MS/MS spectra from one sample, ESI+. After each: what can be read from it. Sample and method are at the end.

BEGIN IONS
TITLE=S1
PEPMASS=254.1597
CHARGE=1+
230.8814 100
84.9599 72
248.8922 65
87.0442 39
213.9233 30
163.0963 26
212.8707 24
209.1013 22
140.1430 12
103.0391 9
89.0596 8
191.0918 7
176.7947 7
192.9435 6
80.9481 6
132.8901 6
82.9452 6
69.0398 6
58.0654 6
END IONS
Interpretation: Composition C10H24NO6+; not identified further. A better scan would help confirm this. Much of the strong signal is not assigned to this ion. tR 31 s.

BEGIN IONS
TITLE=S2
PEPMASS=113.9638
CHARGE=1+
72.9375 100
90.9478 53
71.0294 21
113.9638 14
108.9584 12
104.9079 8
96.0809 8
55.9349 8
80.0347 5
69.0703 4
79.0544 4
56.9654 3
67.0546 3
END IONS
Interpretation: Likely iron adduct ion: FeC2H4NO+. tR 28 s.

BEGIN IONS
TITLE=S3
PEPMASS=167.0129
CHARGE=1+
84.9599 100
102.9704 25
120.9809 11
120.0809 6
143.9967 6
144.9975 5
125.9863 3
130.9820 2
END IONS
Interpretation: Reads as inorganic or metal-containing ion. tR 27 s.

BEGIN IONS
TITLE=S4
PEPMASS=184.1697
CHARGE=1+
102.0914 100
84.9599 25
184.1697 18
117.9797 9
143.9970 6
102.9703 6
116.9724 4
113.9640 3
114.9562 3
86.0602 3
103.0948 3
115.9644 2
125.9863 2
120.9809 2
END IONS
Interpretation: C11H22NO+; most likely C11H21NO as [M+H]+. No structure assigned. tR 30 s.

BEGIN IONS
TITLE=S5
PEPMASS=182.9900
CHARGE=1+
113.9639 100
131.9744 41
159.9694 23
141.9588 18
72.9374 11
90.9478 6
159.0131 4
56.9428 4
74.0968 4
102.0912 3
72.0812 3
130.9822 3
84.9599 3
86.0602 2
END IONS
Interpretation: Reads as inorganic or metal-containing ion. tR 27 s.

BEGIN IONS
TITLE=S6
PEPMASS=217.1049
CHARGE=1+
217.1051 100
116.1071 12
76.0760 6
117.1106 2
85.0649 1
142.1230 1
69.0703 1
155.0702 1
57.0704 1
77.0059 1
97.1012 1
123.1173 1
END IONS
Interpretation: Tentative composition C9H14N4NaO+. A better scan would help confirm this. tR 31 s.

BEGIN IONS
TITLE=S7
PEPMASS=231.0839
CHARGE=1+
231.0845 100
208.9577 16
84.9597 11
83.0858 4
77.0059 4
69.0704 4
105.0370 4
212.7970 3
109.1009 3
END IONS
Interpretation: Tentative composition C8H16NaO6+. A better scan would help confirm this. tR 29 s.

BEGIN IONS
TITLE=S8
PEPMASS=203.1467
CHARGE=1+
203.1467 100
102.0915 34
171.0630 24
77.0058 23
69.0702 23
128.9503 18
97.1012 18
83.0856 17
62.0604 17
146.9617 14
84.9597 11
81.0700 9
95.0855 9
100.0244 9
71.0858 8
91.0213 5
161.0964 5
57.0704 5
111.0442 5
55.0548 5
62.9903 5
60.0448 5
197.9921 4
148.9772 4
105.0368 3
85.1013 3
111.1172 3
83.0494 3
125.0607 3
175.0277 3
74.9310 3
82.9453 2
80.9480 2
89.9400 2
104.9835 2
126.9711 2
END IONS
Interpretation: C11H23OS+; most likely C11H22OS as [M+H]+. No structure assigned. tR 27 s.

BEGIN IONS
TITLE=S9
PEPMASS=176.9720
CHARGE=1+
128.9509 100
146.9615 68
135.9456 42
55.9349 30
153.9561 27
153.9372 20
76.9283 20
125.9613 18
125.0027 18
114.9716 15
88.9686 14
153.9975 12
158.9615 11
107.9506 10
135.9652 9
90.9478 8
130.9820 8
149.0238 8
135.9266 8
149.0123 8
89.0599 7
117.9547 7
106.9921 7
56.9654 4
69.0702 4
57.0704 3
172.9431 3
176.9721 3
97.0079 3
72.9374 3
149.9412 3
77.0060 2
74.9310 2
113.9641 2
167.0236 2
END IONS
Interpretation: Reads as inorganic or metal-containing ion. tR 32 s.

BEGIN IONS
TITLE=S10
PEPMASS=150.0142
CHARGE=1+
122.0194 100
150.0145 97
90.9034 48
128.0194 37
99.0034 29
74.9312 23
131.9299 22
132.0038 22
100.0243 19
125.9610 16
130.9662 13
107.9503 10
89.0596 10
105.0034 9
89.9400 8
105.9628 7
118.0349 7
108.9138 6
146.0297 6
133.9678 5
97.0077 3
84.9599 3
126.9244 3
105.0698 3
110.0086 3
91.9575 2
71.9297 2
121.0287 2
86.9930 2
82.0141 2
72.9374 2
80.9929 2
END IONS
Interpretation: Losses from the precursor: H2O to 132.0038, CO to 122.0194. tR 31 s.

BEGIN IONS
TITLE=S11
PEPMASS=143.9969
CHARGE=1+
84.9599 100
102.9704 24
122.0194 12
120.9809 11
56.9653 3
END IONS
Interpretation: Reads as inorganic or metal-containing ion. tR 29 s.

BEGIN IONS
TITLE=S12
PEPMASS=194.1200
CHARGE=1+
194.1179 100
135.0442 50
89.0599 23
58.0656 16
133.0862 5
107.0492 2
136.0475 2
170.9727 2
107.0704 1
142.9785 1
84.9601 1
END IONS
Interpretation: C11H16NO2+; most likely C11H15NO2 as [M+H]+. No structure assigned. tR 27 s.
Structure candidates for C11H15NO2 [M+H]+, most likely first: 0.20 Butyl 4-aminobenzoate, CCCCOC(=O)c1ccc(N)cc1; 0.04 pentyl pyridine-4-carboxylate, CCCCCOC(=O)c1ccncc1; 0.76 not listed

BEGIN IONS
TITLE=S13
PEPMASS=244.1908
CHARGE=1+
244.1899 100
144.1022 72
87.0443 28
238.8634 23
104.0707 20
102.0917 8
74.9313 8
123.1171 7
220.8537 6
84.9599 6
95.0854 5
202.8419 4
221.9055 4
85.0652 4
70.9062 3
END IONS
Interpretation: C13H26NO3+; most likely C13H25NO3 as [M+H]+. No structure assigned. tR 29 s.
Structure candidates for C13H25NO3 [M+H]+, most likely first: 0.09 CC(=O)OCCN1C(C)(C)CC(O)CC1(C)C (in silico); 0.03 CC1(C)CC(O)CC(C)(C)N1CCCC(=O)O; 0.88 not listed

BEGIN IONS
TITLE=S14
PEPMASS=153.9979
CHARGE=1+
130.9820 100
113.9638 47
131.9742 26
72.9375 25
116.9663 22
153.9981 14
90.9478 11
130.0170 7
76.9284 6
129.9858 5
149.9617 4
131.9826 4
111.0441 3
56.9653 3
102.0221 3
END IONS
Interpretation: Reads as inorganic or metal-containing ion. tR 29 s.

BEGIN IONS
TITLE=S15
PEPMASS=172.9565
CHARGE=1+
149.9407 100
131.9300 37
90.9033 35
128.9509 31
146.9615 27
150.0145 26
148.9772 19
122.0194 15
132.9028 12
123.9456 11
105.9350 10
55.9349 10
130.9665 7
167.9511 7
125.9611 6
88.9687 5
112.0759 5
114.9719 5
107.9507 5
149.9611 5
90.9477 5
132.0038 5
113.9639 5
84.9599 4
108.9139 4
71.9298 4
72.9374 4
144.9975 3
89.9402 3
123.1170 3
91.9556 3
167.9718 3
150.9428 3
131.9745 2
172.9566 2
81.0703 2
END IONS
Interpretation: Reads as inorganic or metal-containing ion. tR 28 s.

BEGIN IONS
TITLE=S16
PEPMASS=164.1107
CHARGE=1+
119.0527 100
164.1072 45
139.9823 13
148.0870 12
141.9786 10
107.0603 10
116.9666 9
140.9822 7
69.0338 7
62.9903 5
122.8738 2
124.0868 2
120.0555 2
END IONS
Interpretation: Tentative composition C7H18NOS+. Another ion of the same compound would help confirm this. tR 30 s.

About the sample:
Source given for the study: environmental samples
Instrument: Q Exactive
Preparation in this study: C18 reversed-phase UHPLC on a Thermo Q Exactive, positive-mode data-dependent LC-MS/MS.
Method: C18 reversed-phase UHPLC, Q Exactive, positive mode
Title: EMP 500 Metabolomics
Repository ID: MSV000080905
